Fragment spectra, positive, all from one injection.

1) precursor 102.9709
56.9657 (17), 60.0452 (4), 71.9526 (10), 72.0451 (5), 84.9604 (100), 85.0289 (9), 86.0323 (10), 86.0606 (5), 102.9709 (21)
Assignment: Precursor loses H2O to 84.9604, CH2O2 to 56.9657. Elutes at 0.8 min.

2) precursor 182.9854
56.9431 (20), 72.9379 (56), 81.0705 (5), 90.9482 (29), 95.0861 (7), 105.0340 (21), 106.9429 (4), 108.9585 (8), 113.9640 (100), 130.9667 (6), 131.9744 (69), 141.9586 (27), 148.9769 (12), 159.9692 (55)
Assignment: Reads as inorganic or metal-containing ion. This scan alone may not settle the call. Estimated probability 0.76. Elutes at 0.9 min.

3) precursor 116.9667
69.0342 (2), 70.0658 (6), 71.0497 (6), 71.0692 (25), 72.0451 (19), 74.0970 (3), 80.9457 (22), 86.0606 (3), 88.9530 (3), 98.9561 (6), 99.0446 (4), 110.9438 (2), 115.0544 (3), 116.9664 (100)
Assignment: Precursor loses H2O to 98.9561, 2 H2O to 80.9457. Elutes at 0.9 min.

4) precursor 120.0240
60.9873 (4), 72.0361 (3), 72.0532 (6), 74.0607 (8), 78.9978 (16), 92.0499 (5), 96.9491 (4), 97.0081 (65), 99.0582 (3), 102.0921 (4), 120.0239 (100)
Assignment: No confident match or formula. Elutes at 0.9 min.

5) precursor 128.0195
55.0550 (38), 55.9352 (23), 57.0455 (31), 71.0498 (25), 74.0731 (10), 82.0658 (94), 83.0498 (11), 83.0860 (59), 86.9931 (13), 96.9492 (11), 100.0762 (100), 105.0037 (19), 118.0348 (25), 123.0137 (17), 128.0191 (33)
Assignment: No annotation. Elutes at 0.9 min.

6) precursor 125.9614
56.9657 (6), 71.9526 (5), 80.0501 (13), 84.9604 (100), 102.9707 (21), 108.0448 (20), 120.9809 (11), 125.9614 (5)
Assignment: Reads as inorganic or metal-containing ion. Estimated probability 0.80. Elutes at 0.8 min.

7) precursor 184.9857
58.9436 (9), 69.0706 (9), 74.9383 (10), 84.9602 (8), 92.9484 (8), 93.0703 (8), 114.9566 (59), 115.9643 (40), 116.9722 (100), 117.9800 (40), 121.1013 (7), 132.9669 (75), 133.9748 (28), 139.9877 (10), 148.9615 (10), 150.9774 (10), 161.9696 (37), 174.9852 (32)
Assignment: Reads as inorganic or metal-containing ion. Estimated probability 0.80. Elutes at 0.9 min.

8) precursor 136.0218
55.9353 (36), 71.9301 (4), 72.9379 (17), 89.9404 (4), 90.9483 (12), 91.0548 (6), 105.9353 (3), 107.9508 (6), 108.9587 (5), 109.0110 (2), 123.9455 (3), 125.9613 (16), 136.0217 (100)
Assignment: Reads as inorganic or metal-containing ion. Estimated probability 0.80. Elutes at 0.8 min.

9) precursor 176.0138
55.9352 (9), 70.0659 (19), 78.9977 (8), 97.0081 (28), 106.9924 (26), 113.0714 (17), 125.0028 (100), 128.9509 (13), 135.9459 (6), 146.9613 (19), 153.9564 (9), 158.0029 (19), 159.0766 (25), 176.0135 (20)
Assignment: Precursor loses H2O to 158.0029. Elutes at 0.8 min.

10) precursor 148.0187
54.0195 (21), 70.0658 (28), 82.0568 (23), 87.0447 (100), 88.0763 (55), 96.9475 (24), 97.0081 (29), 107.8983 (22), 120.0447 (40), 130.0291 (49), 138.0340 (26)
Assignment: Unknown. Elutes at 0.9 min.

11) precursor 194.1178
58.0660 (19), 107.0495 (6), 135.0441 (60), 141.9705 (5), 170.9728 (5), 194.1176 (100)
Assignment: Precursor loses C3H9N to 135.0441. Tentatively (4-carboxyphenyl)methyl-trimethylazanium, C[N+](C)(C)Cc1ccc(C(=O)O)cc1 (C11H16NO2, [M]+). Estimated probability 0.57. Elutes at 0.9 min.
Candidates for C11H16NO2 [M]+, with the chance of each: (4-carboxyphenyl)methyl-trimethylazanium, C[N+](C)(C)Cc1ccc(C(=O)O)cc1: 0.57 | (3-carboxyphenyl)methyl-trimethylazanium, C[N+](C)(C)Cc1cccc(C(=O)O)c1: 0.06 | other: 0.37

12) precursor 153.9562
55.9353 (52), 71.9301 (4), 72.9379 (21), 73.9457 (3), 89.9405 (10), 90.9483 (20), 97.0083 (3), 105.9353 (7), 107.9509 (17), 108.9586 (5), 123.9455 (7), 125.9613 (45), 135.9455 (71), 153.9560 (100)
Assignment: Reads as inorganic or metal-containing ion. Estimated probability 0.80. Elutes at 0.8 min.

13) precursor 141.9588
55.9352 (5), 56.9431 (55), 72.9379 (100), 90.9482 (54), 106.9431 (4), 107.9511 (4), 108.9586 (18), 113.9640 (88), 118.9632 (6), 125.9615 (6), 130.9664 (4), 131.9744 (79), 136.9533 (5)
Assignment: Reads as inorganic or metal-containing ion. Estimated probability 0.80. Elutes at 0.9 min.

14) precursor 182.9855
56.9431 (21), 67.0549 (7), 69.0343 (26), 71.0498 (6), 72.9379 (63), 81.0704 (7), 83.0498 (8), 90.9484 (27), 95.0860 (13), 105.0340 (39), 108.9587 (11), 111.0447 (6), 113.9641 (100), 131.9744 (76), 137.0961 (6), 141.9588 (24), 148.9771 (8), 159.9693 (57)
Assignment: Reads as inorganic or metal-containing ion. This scan alone may not settle the call. Estimated probability 0.74. Elutes at 0.8 min.

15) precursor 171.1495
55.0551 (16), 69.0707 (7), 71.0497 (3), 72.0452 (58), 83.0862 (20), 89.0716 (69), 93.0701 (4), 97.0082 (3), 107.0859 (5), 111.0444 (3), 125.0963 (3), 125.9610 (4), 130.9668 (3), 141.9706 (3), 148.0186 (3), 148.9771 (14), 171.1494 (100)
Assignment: C9H19N2O+; most likely C9H18N2O as [M+H]+. No structure assigned. Estimated probability 0.89. Elutes at 0.9 min.
Candidates for C9H18N2O [M+H]+, with the chance of each: 3-Cyclohexyl-1,1-dimethylurea, CN(C)C(=O)NC1CCCCC1: 0.48 | other: 0.52

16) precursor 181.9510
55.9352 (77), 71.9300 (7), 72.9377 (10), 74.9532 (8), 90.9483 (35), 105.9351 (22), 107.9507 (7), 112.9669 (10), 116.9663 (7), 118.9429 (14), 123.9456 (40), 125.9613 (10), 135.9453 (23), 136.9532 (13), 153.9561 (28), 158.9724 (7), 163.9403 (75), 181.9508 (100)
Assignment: Reads as inorganic or metal-containing ion. Estimated probability 0.80. Elutes at 0.9 min.

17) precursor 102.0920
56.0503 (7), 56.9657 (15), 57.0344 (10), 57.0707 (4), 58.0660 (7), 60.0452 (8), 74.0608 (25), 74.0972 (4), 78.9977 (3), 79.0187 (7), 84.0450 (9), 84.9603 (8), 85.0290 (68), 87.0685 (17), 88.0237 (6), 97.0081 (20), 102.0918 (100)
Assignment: Precursor loses C2H4 to 74.0608, C3H6 to 60.0452, C2H7N to 57.0344, C2H6O to 56.0503. Ion formula probably C5H12NO+. Elutes at 0.9 min.

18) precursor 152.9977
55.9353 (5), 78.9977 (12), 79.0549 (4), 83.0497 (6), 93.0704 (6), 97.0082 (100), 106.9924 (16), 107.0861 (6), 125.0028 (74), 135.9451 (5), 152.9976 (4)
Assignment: Reads as metal adduct ion. Estimated probability 0.77. Elutes at 0.8 min.

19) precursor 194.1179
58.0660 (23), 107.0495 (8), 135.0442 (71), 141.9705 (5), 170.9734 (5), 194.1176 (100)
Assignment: Precursor loses C3H9N to 135.0442. Tentatively (4-carboxyphenyl)methyl-trimethylazanium, C[N+](C)(C)Cc1ccc(C(=O)O)cc1 (C11H16NO2, [M]+). Estimated probability 0.57. Elutes at 0.8 min.
Candidates for C11H16NO2 [M]+, with the chance of each: (4-carboxyphenyl)methyl-trimethylazanium, C[N+](C)(C)Cc1ccc(C(=O)O)cc1: 0.57 | (3-carboxyphenyl)methyl-trimethylazanium, C[N+](C)(C)Cc1cccc(C(=O)O)c1: 0.06 | other: 0.37

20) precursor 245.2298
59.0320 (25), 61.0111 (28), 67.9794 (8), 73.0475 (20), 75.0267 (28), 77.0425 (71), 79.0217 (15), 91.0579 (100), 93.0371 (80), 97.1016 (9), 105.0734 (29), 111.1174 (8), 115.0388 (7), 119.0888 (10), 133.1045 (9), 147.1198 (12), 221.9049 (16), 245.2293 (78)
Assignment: No confident match or formula. Elutes at 0.9 min.

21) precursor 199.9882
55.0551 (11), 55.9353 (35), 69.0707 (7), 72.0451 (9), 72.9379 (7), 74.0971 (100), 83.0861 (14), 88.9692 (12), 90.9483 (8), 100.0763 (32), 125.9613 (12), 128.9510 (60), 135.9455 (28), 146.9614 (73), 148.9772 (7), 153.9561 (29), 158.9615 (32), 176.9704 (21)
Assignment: Reads as inorganic or metal-containing ion. Estimated probability 0.80. Elutes at 0.9 min.

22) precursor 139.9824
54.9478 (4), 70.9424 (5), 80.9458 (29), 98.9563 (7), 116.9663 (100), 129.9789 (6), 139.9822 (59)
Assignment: Reads as inorganic or metal-containing ion. Estimated probability 0.80. Elutes at 0.8 min.

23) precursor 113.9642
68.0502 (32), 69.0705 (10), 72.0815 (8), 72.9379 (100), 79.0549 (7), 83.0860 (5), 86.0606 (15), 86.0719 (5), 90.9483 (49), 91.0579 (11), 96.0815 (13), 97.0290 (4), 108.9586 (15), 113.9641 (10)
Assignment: Likely iron adduct ion: FeC2H4NO+. Estimated probability 0.97. Elutes at 0.8 min.

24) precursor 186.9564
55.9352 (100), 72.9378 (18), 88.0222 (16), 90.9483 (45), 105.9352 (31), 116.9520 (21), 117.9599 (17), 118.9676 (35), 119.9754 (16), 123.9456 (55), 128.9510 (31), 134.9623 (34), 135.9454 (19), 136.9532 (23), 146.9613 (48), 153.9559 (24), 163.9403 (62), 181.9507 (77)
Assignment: Reads as inorganic or metal-containing ion. Estimated probability 0.80. Elutes at 0.9 min.

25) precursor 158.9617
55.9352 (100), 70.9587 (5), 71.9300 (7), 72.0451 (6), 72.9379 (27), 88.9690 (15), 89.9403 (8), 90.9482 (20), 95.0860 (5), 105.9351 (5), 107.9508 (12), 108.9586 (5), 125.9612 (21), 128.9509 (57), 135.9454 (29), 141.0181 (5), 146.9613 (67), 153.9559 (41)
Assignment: Reads as inorganic or metal-containing ion. Estimated probability 0.80. Elutes at 0.9 min.

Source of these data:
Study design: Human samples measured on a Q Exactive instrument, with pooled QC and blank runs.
Method: Q Exactive
Run type: blank
Data set: data grenoble-08-06-2020-blabla
